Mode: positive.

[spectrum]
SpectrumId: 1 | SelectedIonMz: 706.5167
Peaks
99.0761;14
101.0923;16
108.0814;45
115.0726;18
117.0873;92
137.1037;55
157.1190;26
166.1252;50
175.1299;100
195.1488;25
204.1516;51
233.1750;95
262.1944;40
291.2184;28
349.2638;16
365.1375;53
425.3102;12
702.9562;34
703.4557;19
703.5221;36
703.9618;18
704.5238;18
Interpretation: Best ion formula, uncertain: C41H73NO6P+. Another ion of the same compound would help confirm this. Some main peaks are unassigned, so the spectrum may be mixed. RT = 353 s

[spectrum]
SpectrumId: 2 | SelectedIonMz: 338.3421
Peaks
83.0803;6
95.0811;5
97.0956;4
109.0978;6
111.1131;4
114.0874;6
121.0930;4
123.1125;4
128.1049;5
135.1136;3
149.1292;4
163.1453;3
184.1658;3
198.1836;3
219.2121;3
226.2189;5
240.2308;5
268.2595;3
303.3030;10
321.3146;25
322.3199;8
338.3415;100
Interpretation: Neutral losses: NH3 to 321.3146, H2O + NH3 to 303.3030. Composition C22H44NO+; not identified further. A better scan would help confirm this. RT = 356 s

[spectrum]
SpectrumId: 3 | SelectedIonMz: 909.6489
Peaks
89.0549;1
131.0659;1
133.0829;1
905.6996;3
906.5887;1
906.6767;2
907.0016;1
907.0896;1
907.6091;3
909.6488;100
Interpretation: Best ion formula, uncertain: C46H94NaO15+. Another ion of the same compound would help confirm this. RT = 357 s

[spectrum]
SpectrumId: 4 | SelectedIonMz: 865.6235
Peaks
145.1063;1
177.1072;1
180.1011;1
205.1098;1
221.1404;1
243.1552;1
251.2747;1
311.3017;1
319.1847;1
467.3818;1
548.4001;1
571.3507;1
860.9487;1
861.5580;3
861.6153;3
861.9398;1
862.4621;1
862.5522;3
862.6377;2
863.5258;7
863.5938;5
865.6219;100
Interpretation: Best ion formula, uncertain: C44H90NaO14+. Another ion of the same compound would help confirm this. RT = 359 s

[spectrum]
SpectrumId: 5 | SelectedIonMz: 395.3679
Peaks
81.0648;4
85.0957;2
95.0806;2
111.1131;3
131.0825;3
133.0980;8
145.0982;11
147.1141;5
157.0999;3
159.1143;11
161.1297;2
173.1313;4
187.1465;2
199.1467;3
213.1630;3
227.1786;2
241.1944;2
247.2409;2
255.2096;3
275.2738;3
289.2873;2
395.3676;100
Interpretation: Best ion formula, uncertain: C29H47+. A better scan would help confirm this. RT = 359 s

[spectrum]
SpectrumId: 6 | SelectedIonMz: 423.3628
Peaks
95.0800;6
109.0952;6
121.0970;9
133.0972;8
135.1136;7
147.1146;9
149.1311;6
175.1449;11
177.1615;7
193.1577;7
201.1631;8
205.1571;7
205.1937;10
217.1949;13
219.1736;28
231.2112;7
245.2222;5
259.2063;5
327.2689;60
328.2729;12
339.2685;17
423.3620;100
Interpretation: Main product ions: 339.2685 C24H35O+, 327.2689 C23H35O+, 219.1736 C15H23O+. Ion C30H47O+, likely [M+H]+ of C30H46O; structure open. RT = 359 s

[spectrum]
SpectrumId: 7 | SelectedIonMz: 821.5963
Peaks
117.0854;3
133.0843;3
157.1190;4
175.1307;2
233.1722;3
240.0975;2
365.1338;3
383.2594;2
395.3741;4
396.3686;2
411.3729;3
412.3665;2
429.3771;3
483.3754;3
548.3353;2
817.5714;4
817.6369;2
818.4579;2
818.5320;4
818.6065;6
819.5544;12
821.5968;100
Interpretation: Best ion formula, uncertain: C42H86NaO13+. Another ion of the same compound would help confirm this. RT = 360 s

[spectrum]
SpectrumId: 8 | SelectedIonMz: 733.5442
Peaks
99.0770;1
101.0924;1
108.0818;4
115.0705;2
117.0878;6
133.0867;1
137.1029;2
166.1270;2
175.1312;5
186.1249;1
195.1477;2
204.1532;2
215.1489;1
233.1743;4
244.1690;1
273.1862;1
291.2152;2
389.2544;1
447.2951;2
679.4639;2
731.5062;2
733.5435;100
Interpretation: Best ion formula, uncertain: C38H78NaO11+. Another ion of the same compound would help confirm this. RT = 360 s

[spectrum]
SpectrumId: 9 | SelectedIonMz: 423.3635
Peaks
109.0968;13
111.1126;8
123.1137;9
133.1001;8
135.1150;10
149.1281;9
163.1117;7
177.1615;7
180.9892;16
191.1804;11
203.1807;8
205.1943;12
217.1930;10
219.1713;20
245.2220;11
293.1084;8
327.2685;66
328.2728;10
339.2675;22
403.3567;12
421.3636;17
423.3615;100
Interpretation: Main product ions: 339.2675 C24H35O+, 327.2685 C23H35O+, 219.1713 C15H23O+, 205.1943 C15H25+. Ion C30H47O+, likely [M+H]+ of C30H46O; structure open. RT = 360 s

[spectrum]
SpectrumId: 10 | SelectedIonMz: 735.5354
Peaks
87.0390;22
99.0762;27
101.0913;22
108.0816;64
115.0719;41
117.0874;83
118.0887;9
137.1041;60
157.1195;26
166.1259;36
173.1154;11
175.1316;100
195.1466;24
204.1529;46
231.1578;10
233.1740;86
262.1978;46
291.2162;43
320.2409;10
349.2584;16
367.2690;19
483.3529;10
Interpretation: Fragments with one fitting formula: 108.0816 C7H10N+. RT = 364 s

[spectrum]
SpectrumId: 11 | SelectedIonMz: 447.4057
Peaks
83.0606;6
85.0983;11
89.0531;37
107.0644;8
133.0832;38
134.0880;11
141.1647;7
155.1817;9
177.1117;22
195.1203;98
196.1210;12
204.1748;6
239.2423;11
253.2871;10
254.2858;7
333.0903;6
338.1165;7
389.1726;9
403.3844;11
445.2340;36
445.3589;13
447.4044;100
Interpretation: Peaks explained: 253.2871 C18H37+, 195.1203 C8H19O5+, 141.1647 C10H21+. Ion C26H55O5+, likely [M+H]+ of C26H54O5; structure open. RT = 367 s

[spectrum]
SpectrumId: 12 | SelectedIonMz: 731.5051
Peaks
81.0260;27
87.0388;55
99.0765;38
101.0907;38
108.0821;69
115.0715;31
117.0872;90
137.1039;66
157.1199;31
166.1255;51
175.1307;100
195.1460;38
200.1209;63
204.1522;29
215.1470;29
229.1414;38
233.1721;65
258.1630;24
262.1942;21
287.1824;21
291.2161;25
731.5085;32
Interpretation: Best ion formula, uncertain: C41H73NaO7P+. Another ion of the same compound would help confirm this. RT = 367 s

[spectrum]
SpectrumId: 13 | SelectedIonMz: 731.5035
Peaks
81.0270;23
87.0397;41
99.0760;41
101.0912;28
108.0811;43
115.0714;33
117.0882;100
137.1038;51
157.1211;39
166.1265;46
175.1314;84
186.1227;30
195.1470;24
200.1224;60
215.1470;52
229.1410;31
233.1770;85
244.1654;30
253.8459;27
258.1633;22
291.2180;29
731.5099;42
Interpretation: Best ion formula, uncertain: C41H73NaO7P+. Another ion of the same compound would help confirm this. Some main peaks are unassigned, so the spectrum may be mixed. RT = 369 s

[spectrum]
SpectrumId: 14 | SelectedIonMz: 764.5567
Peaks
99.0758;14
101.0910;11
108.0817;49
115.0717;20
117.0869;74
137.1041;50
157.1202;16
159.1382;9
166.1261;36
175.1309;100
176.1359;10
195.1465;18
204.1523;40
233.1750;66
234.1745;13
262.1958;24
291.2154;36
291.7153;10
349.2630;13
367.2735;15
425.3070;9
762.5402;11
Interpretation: Best ion formula, uncertain: C42H79NNaO9+. Another ion of the same compound would help confirm this. RT = 371 s

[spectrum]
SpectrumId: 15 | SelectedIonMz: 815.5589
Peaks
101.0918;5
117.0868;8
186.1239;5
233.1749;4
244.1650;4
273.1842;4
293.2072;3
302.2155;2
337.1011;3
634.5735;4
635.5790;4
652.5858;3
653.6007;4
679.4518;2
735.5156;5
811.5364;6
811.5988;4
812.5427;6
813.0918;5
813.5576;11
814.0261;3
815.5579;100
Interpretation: Best ion formula, uncertain: C46H81NaO8P+. Another ion of the same compound would help confirm this. RT = 379 s

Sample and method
Species: Homo sapiens
Acquired on: maXis
Study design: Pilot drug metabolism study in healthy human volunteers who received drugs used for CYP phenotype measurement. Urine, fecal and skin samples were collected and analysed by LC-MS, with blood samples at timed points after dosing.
Sample: clinical group: healthy; material: skin
Dataset: DrugMetabolism
MassIVE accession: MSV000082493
